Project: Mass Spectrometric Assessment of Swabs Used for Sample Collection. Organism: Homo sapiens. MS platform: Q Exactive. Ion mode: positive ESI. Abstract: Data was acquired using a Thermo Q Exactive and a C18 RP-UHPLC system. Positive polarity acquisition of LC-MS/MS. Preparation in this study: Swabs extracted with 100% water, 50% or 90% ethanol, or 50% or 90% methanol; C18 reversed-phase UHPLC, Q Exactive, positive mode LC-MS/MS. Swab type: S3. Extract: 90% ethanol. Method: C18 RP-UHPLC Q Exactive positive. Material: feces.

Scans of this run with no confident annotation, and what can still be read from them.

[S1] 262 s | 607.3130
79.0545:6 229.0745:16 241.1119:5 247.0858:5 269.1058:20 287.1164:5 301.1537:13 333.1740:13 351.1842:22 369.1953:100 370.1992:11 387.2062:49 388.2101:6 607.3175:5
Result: Ion C33H43N4O7+, likely [M+H]+ of C33H42N4O7; structure open. This scan alone may not settle the call. Estimated probability 0.72.
Annotated peaks: 79.0545: C6H7+; 229.0745: C13H11NO3+•; 247.0858: C16H11N2O+; 269.1058: C16H15NO3+•; 301.1537: C17H21N2O3+; 333.1740: C22H23NO2+•; 351.1842: C22H25NO3+•; 369.1953: C25H25N2O+; 387.2062: C25H27N2O2+; 607.3175: C33H43N4O7+ (precursor)

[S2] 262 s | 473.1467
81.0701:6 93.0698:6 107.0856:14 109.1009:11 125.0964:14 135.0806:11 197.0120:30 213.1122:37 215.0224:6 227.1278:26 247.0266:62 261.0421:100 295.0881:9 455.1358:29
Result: Precursor loses H2O to 455.1358. Fragments with one fitting formula: 135.0806 C9H11O+, 125.0964 C8H13O+, 109.1009 C8H13+, 107.0856 C8H11+, 93.0698 C7H9+, 81.0701 C6H9+. Ranked ion formulas (unconfirmed): C28H22N2NaO4+ (100% of fragment height); C21H29O10S+ (96% of fragment height). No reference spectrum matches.

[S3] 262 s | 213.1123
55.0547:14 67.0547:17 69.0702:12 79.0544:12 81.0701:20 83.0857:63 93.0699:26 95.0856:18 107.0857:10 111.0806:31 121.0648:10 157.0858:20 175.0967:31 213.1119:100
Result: Ion C11H17O4+, likely [M+H]+ of C11H16O4; structure open. Estimated probability 0.74.
Annotated peaks: 55.0547: C4H7+; 67.0547: C5H7+; 69.0702: C5H9+; 79.0544: C6H7+; 81.0701: C6H9+; 83.0857: C6H11+; 93.0699: C7H9+; 95.0856: C7H11+; 107.0857: C8H11+; 111.0806: C7H11O+; 121.0648: C8H9O+ (C3H8O3 lost); 157.0858: C8H13O3+ (C3H4O lost); 175.0967: C8H15O4+ (C3H2 lost); 213.1119: C11H17O4+ (precursor)
Candidates, with the chance of each: 8-oxo-8-prop-2-ynoxyoctanoic acid, C#CCOC(=O)CCCCCCC(=O)O as [M+H]+, p=25%; 8-(oxiran-2-ylmethoxy)-8-oxooctanoic acid, O=C(O)CCCCCCC(=O)OCC1CO1 as [M+H-H2O]+, p=7%; something else, p=68%

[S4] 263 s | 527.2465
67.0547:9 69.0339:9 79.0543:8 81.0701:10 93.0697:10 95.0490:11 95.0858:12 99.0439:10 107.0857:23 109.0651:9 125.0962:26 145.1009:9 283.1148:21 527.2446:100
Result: Fragments with one fitting formula: 145.1009 C11H13+, 125.0962 C8H13O+, 109.0651 C7H9O+, 107.0857 C8H11+, 95.0858 C7H11+, 93.0697 C7H9+, 81.0701 C6H9+, 79.0543 C6H7+, 69.0339 C4H5O+, 67.0547 C5H7+. Formula: undetermined. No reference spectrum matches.

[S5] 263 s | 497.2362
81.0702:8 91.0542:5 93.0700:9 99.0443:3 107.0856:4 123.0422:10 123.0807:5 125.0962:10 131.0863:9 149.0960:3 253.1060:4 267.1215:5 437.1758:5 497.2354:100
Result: Fragments with one fitting formula: 131.0863 C10H11+, 125.0962 C8H13O+, 123.0807 C8H11O+, 107.0856 C8H11+, 99.0443 C5H7O2+, 93.0700 C7H9+, 91.0542 C7H7+, 81.0702 C6H9+. Possible markers: 91.0542 (benzyl or tropylium). Formula: undetermined. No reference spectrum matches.

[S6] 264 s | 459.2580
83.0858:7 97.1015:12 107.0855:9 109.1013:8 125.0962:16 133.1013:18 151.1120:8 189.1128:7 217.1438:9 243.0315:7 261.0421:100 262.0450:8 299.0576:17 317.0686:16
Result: Best ion formula, uncertain: C23H39O9+. This scan alone may not settle the call. Much of the strong signal is not assigned to this ion.

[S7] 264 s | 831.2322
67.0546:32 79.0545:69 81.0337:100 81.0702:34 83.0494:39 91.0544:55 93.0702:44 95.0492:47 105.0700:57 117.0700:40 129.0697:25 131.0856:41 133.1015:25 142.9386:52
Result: Fragments with one fitting formula: 133.1015 C10H13+, 131.0856 C10H11+, 129.0697 C10H9+, 117.0700 C9H9+, 105.0700 C8H9+, 95.0492 C6H7O+, 93.0702 C7H9+, 91.0544 C7H7+, 83.0494 C5H7O+, 81.0702 C6H9+, 81.0337 C5H5O+, 79.0545 C6H7+, 67.0546 C5H7+. Possible markers: 91.0544 (benzyl or tropylium). Formula: undetermined. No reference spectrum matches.

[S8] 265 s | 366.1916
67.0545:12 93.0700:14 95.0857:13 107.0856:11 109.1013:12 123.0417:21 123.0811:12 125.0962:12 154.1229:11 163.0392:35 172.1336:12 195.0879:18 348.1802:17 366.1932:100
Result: Fragments with one fitting formula: 172.1336 C9H18NO2+, 154.1229 C9H16NO+, 125.0962 C8H13O+, 123.0811 C8H11O+, 109.1013 C8H13+, 107.0856 C8H11+, 95.0857 C7H11+, 93.0700 C7H9+, 67.0545 C5H7+. Formula: undetermined. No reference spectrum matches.

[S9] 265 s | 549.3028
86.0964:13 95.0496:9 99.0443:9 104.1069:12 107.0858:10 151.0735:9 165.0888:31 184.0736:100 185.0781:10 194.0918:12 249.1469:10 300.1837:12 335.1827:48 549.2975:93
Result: Fragments with one fitting formula: 107.0858 C8H11+, 104.1069 C5H14NO+, 99.0443 C5H7O2+, 95.0496 C6H7O+, 86.0964 C5H12N+. Formula: undetermined. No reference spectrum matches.

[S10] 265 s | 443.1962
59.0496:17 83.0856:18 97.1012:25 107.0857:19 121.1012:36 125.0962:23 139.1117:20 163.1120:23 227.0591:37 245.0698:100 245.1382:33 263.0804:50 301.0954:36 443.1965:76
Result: Fragments with one fitting formula: 163.1120 C11H15O+, 125.0962 C8H13O+, 107.0857 C8H11+, 97.1012 C7H13+, 83.0856 C6H11+, 59.0496 C3H7O+. Ranked ion formulas (unconfirmed): C18H37O8P2+ (100% of fragment height). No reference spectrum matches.

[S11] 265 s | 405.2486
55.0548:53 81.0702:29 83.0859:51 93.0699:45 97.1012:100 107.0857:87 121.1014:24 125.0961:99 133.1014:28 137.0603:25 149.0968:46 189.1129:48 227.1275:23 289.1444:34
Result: Best ion formula, uncertain: C20H37O8+.
Annotated peaks: 55.0548: C4H7+; 81.0702: C6H9+; 83.0859: C6H11+; 93.0699: C7H9+; 97.1012: C7H13+; 107.0857: C8H11+; 125.0961: C8H13O+; 133.1014: C10H13+; 137.0603: C8H9O2+; 149.0968: C10H13O+; 189.1129: C9H17O4+; 227.1275: C12H19O4+; 289.1444: C17H21O4+

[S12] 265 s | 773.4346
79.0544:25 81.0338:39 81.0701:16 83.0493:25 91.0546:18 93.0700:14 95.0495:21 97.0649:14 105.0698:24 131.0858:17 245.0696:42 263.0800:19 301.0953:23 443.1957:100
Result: Fragments with one fitting formula: 131.0858 C10H11+, 105.0698 C8H9+, 97.0649 C6H9O+, 95.0495 C6H7O+, 93.0700 C7H9+, 91.0546 C7H7+, 83.0493 C5H7O+, 81.0701 C6H9+, 81.0338 C5H5O+, 79.0544 C6H7+. Possible markers: 91.0546 (benzyl or tropylium). Formula: undetermined. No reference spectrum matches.

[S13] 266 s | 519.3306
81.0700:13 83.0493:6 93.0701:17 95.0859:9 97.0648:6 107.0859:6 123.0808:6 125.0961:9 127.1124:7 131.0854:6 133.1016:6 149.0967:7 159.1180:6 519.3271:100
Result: Ranked ion formulas (unconfirmed): C30H47O7+ (91% of fragment height). Under C30H47O7+: assigned ions: 149.0967 C10H13O+, 133.1016 C10H13+, 131.0854 C10H11+, 127.1124 C8H15O+, 125.0961 C8H13O+, 123.0808 C8H11O+, 107.0859 C8H11+, 97.0648 C6H9O+, 95.0859 C7H11+, 93.0701 C7H9+, 83.0493 C5H7O+, 81.0700 C6H9+. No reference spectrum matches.

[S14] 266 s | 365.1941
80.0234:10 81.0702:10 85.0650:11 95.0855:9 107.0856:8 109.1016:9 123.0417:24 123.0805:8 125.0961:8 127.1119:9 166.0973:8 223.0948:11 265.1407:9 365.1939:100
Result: Best ion formula, uncertain: C18H30NaO6+. This scan alone may not settle the call. Estimated probability 0.79.
Annotated peaks: 81.0702: C6H9+; 85.0650: C5H9O+; 95.0855: C7H11+; 107.0856: C8H11+; 109.1016: C8H13+; 123.0417: C5H8NaO2+; 123.0805: C8H11O+; 125.0961: C8H13O+; 127.1119: C8H15O+; 223.0948: C10H16NaO4+; 265.1407: C13H22NaO4+; 365.1939: C18H30NaO6+ (precursor)

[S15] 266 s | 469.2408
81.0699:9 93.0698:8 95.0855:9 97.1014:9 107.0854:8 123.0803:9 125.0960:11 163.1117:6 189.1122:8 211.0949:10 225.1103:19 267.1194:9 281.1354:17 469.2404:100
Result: Best ion formula, uncertain: C22H38NaO9+.
Annotated peaks: 81.0699: C6H9+; 93.0698: C7H9+; 95.0855: C7H11+; 97.1014: C7H13+; 107.0854: C8H11+; 123.0803: C8H11O+; 125.0960: C8H13O+; 163.1117: C11H15O+; 189.1122: C9H17O4+; 211.0949: C9H16NaO4+; 225.1103: C10H18NaO4+; 267.1194: C12H20NaO5+; 281.1354: C13H22NaO5+; 469.2404: C22H38NaO9+ (precursor)

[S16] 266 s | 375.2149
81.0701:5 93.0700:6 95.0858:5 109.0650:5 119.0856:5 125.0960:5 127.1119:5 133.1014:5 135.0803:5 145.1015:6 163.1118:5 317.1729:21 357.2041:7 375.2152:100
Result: Best ion formula, uncertain: C20H32NaO5+. Estimated probability 0.86.
Annotated peaks: 81.0701: C6H9+; 93.0700: C7H9+; 95.0858: C7H11+; 109.0650: C7H9O+; 119.0856: C9H11+; 125.0960: C8H13O+; 127.1119: C8H15O+; 133.1014: C10H13+; 135.0803: C9H11O+; 145.1015: C11H13+; 163.1118: C11H15O+; 317.1729: C17H26NaO4+ (C3H6O lost); 357.2041: C20H30NaO4+ (H2O lost); 375.2152: C20H32NaO5+ (precursor)
Candidates for C20H32O5 [M+Na]+, with the chance of each: Thromboxane A2, CCCCCC(O)C=CC1OC2CC(O2)C1CC=CCCCC(=O)O, p=33%; Sterebin B, CC(=O)C=CC1C(C)(O)C(O)C(OC(C)=O)C2C(C)(C)CCCC21C, p=5%; something else, p=62%

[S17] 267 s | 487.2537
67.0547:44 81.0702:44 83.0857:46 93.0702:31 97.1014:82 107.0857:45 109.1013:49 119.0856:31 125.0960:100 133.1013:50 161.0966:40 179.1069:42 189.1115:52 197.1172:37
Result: Fragments with one fitting formula: 133.1013 C10H13+, 119.0856 C9H11+, 109.1013 C8H13+, 107.0857 C8H11+, 97.1014 C7H13+, 93.0702 C7H9+, 83.0857 C6H11+, 81.0702 C6H9+, 67.0547 C5H7+. Formula: undetermined. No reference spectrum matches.

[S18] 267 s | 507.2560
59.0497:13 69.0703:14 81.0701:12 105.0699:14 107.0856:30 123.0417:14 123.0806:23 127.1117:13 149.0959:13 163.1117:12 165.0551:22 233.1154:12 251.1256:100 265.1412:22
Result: Fragments with one fitting formula: 123.0806 C8H11O+, 107.0856 C8H11+, 105.0699 C8H9+, 81.0701 C6H9+, 69.0703 C5H9+, 59.0497 C3H7O+. Ranked ion formulas (unconfirmed): C25H40NaO9+ (100% of fragment height). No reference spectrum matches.

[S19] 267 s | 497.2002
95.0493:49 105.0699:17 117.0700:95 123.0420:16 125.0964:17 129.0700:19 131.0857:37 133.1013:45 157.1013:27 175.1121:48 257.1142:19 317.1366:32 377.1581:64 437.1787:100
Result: Precursor loses C2H4O2 to 437.1787, C6H12O6 to 317.1366. Fragments with one fitting formula: 157.1013 C12H13+, 133.1013 C10H13+, 131.0857 C10H11+, 129.0700 C10H9+, 125.0964 C8H13O+, 117.0700 C9H9+, 105.0699 C8H9+, 95.0493 C6H7O+. Ranked ion formulas (unconfirmed): C22H34NaO11+ (97% of fragment height). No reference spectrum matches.

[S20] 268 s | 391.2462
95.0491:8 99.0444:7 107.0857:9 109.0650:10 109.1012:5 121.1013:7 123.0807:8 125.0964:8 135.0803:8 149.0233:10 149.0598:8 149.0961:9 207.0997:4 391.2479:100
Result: Composition C23H35O5+; not identified further. This scan alone may not settle the call. Estimated probability 0.91.
Annotated peaks: 95.0491: C6H7O+; 99.0444: C5H7O2+; 107.0857: C8H11+; 109.0650: C7H9O+; 109.1012: C8H13+; 123.0807: C8H11O+; 125.0964: C8H13O+; 135.0803: C9H11O+; 149.0233: C8H5O3+; 149.0598: C9H9O2+; 149.0961: C10H13O+; 391.2479: C23H35O5+ (precursor)

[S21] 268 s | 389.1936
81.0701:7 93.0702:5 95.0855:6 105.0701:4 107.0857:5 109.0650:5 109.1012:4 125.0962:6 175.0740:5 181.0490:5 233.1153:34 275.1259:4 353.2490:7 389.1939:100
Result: Best ion formula, uncertain: C20H30NaO6+. This scan alone may not settle the call. Estimated probability 0.75.
Annotated peaks: 81.0701: C6H9+; 93.0702: C7H9+; 95.0855: C7H11+; 105.0701: C8H9+; 107.0857: C8H11+; 109.0650: C7H9O+; 109.1012: C8H13+; 125.0962: C8H13O+; 175.0740: C9H12NaO2+; 181.0490: C9H9O4+; 233.1153: C12H18NaO3+; 275.1259: C14H20NaO4+; 389.1939: C20H30NaO6+ (precursor)

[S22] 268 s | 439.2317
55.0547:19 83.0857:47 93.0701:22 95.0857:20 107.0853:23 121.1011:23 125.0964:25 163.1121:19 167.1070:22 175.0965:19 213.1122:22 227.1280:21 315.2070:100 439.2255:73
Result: Fragments with one fitting formula: 163.1121 C11H15O+, 125.0964 C8H13O+, 107.0853 C8H11+, 95.0857 C7H11+, 93.0701 C7H9+, 83.0857 C6H11+, 55.0547 C4H7+. Formula: undetermined. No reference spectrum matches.

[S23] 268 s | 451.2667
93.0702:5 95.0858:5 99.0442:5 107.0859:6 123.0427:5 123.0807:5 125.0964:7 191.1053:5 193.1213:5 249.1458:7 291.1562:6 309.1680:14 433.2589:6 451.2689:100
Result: Ranked ion formulas (unconfirmed): C23H40NaO7+ (85% of fragment height). If right, neutral C23H40O7, [M+Na]+. Under C23H40NaO7+: assigned ions: 309.1680 C15H26NaO5+, 291.1562 C15H24NaO4+, 249.1458 C13H22NaO3+, 191.1053 C10H16NaO2+, 125.0964 C8H13O+, 123.0807 C8H11O+, 123.0427 C5H8NaO2+, 107.0859 C8H11+, 99.0442 C5H7O2+, 95.0858 C7H11+, 93.0702 C7H9+. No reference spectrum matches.

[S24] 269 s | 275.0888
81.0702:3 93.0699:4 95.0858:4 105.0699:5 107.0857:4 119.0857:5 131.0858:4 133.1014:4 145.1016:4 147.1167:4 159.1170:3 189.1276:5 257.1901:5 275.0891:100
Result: Ion C13H16NaO5+, likely [M+Na]+ of C13H16O5; structure open. Estimated probability 0.86.
Annotated peaks: 81.0702: C6H9+; 93.0699: C7H9+; 95.0858: C7H11+; 105.0699: C8H9+; 107.0857: C8H11+; 119.0857: C9H11+; 131.0858: C10H11+; 133.1014: C10H13+; 145.1016: C11H13+; 147.1167: C11H15+; 275.0891: C13H16NaO5+ (precursor)

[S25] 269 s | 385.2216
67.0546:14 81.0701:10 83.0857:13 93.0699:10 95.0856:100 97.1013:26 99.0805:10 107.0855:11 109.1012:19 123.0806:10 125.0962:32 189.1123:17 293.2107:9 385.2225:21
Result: Best ion formula, uncertain: C20H33O7+. This scan alone may not settle the call. Estimated probability 0.82.
Annotated peaks: 67.0546: C5H7+; 81.0701: C6H9+; 83.0857: C6H11+; 93.0699: C7H9+; 95.0856: C7H11+; 97.1013: C7H13+; 99.0805: C6H11O+; 107.0855: C8H11+; 109.1012: C8H13+; 123.0806: C8H11O+; 125.0962: C8H13O+; 189.1123: C9H17O4+; 293.2107: C18H29O3+ (C2H4O4 lost); 385.2225: C20H33O7+ (precursor)

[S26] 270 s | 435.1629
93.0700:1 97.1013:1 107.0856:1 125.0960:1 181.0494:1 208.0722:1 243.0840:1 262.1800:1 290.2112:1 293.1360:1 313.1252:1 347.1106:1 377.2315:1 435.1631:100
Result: Best ion formula, uncertain: C20H28NaO9+. This scan alone may not settle the call. Estimated probability 0.72.
Annotated peaks: 93.0700: C7H9+; 97.1013: C7H13+; 107.0856: C8H11+; 125.0960: C8H13O+; 181.0494: C9H9O4+; 243.0840: C9H16NaO6+; 293.1360: C14H22NaO5+; 313.1252: C13H22NaO7+; 347.1106: C16H20NaO7+ (C4H8O2 lost); 435.1631: C20H28NaO9+ (precursor)

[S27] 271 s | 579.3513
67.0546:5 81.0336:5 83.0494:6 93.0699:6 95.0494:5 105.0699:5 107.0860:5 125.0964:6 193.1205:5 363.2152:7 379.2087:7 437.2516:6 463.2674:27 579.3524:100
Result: Fragments with one fitting formula: 125.0964 C8H13O+, 107.0860 C8H11+, 105.0699 C8H9+, 95.0494 C6H7O+, 93.0699 C7H9+, 83.0494 C5H7O+, 81.0336 C5H5O+, 67.0546 C5H7+. Formula: undetermined. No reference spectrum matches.

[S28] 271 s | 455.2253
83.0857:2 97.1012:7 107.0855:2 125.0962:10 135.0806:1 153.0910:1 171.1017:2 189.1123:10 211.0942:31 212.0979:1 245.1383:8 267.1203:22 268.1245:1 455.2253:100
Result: Best ion formula, uncertain: C21H36NaO9+.
Annotated peaks: 83.0857: C6H11+; 97.1012: C7H13+; 107.0855: C8H11+; 125.0962: C8H13O+; 171.1017: C9H15O3+; 189.1123: C9H17O4+; 211.0942: C9H16NaO4+; 245.1383: C12H21O5+; 267.1203: C12H20NaO5+; 455.2253: C21H36NaO9+ (precursor)

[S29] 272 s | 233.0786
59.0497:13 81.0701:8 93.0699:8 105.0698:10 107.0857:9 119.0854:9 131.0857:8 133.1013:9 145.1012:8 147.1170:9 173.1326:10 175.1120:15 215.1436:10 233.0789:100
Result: Best ion formula, uncertain: C11H14NaO4+. Estimated probability 0.59.
Annotated peaks: 59.0497: C3H7O+; 81.0701: C6H9+; 93.0699: C7H9+; 105.0698: C8H9+; 107.0857: C8H11+; 119.0854: C9H11+; 131.0857: C10H11+; 233.0789: C11H14NaO4+ (precursor)
